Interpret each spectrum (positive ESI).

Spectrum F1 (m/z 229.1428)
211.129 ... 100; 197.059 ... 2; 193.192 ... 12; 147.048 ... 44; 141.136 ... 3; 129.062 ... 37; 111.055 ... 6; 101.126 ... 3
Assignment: Best ion formula, uncertain: C12H21O4+. This scan alone may not settle the call. Elutes at 1.4 min.

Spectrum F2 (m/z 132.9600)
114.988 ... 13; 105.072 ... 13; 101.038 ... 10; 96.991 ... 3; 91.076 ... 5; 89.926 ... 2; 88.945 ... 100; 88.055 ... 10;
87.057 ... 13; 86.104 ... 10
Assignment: Likely inorganic or metal-containing ion. This scan alone may not settle the call. Elutes at 1.4 min.

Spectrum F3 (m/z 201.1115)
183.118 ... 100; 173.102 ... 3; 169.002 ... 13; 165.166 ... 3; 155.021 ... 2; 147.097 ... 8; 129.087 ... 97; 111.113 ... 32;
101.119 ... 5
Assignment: Best ion formula, uncertain: C10H17O4+. This scan alone may not settle the call. Some main peaks are unassigned, so the spectrum may be mixed. Elutes at 1.4 min.

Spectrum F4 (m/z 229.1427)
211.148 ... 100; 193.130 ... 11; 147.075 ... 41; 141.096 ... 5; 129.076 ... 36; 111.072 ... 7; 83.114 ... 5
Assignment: Best ion formula, uncertain: C12H21O4+. This scan alone may not settle the call. Some main peaks are unassigned, so the spectrum may be mixed. Elutes at 1.4 min.

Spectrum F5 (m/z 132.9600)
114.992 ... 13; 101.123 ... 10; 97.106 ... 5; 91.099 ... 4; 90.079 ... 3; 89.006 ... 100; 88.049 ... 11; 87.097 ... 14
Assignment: Likely inorganic or metal-containing ion. This scan alone may not settle the call. Elutes at 1.4 min.

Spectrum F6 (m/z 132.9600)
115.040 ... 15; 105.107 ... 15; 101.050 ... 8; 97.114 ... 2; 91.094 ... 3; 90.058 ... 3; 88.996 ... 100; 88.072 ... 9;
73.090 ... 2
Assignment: Likely inorganic or metal-containing ion. This scan alone may not settle the call. Elutes at 1.4 min.

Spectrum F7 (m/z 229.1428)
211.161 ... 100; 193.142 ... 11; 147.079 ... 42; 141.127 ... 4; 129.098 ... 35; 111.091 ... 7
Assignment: Best ion formula, uncertain: C12H21O4+. This scan alone may not settle the call. Some main peaks are unassigned, so the spectrum may be mixed. Elutes at 1.4 min.

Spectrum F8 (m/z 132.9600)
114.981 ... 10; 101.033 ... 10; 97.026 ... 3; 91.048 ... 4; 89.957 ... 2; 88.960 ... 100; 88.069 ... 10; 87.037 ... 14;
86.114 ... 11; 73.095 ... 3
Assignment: Likely inorganic or metal-containing ion. This scan alone may not settle the call. Elutes at 1.4 min.

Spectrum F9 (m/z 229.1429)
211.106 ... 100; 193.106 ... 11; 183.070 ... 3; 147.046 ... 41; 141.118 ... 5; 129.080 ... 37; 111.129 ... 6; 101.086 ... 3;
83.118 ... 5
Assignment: The ion is C12H21O4+. This scan alone may not settle the call. Some main peaks are unassigned, so the spectrum may be mixed. Elutes at 1.4 min.

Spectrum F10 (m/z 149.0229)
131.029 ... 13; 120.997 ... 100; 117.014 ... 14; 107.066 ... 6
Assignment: Best ion formula, uncertain: C8H5O3+. This scan alone may not settle the call. Some main peaks are unassigned, so the spectrum may be mixed. Elutes at 1.4 min.

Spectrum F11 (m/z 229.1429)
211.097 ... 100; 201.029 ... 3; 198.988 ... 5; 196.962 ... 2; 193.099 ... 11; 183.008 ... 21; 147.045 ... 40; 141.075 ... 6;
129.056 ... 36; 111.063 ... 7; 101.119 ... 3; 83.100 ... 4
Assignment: Best ion formula, uncertain: C12H21O4+. This scan alone may not settle the call. Some main peaks are unassigned, so the spectrum may be mixed. Elutes at 1.5 min.

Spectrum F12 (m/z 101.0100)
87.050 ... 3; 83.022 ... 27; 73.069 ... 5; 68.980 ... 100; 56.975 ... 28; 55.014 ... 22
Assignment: Likely inorganic or metal-containing ion. This scan alone may not settle the call. Elutes at 1.5 min.

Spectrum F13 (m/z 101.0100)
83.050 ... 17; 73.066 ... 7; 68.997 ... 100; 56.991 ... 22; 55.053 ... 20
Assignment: Likely inorganic or metal-containing ion. This scan alone may not settle the call. Elutes at 1.5 min.

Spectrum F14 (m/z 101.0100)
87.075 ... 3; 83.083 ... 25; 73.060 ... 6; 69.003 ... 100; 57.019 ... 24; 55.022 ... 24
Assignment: Likely inorganic or metal-containing ion. This scan alone may not settle the call. Elutes at 1.5 min.

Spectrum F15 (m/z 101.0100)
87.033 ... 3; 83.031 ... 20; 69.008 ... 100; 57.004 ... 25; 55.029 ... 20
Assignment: Likely inorganic or metal-containing ion. This scan alone may not settle the call. Elutes at 1.5 min.

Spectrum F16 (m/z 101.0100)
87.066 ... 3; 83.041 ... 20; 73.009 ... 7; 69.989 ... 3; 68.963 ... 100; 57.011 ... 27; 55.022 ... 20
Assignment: Likely inorganic or metal-containing ion. This scan alone may not settle the call. Elutes at 1.6 min.

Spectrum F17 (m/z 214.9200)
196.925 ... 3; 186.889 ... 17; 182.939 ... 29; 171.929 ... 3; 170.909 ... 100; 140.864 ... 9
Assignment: Likely inorganic or metal-containing ion. This scan alone may not settle the call. Elutes at 1.6 min.

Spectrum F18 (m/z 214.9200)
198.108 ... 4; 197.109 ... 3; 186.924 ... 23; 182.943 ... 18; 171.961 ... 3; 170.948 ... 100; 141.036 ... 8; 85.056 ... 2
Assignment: Likely inorganic or metal-containing ion. This scan alone may not settle the call. Elutes at 1.6 min.

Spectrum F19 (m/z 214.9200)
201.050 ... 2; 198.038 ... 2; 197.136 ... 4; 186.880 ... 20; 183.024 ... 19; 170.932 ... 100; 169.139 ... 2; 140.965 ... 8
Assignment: Likely inorganic or metal-containing ion. Elutes at 1.6 min.

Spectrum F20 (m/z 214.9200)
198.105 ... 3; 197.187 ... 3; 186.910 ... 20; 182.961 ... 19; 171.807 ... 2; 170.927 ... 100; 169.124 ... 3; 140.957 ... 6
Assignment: Likely inorganic or metal-containing ion. Elutes at 1.6 min.

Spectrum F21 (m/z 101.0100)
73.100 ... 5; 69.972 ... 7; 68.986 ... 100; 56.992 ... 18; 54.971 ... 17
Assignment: Likely inorganic or metal-containing ion. This scan alone may not settle the call. Elutes at 1.6 min.

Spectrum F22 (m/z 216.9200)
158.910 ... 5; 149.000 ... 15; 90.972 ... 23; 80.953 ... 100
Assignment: Likely inorganic or metal-containing ion. Elutes at 1.7 min.

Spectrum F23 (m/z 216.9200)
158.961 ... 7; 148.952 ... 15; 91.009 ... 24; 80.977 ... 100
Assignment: Likely inorganic or metal-containing ion. Elutes at 1.8 min.

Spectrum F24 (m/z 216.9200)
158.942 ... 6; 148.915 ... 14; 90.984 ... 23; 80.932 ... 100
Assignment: Likely inorganic or metal-containing ion. Elutes at 1.8 min.

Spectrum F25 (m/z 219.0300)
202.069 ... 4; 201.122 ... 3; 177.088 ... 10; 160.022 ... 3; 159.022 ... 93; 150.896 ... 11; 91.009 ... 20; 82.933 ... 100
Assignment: Likely inorganic or metal-containing ion. This scan alone may not settle the call. Elutes at 1.8 min.

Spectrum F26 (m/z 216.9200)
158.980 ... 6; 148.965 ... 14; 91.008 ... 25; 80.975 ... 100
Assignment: Likely inorganic or metal-containing ion. Elutes at 1.8 min.

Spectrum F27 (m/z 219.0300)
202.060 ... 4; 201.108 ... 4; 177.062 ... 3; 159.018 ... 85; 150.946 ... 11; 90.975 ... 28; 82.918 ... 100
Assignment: Likely inorganic or metal-containing ion. This scan alone may not settle the call. Elutes at 1.8 min.

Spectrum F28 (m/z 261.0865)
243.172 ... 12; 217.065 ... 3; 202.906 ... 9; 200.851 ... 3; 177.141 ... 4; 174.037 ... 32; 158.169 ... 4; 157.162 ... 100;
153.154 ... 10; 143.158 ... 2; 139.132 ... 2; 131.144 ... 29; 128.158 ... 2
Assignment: The ion is C8H18N2NaO4S+. This scan alone may not settle the call. Some main peaks are unassigned, so the spectrum may be mixed. Elutes at 1.8 min.

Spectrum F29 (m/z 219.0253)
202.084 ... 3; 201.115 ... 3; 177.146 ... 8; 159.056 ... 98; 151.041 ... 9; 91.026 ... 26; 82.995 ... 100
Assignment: Likely inorganic or metal-containing ion. This scan alone may not settle the call. Elutes at 1.8 min.

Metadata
Instrument: LTQ Orbitrap Velos (Thermo Scientific)
Preparation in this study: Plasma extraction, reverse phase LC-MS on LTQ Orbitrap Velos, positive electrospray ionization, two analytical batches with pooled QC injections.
Run type: pooled QC
Dataset: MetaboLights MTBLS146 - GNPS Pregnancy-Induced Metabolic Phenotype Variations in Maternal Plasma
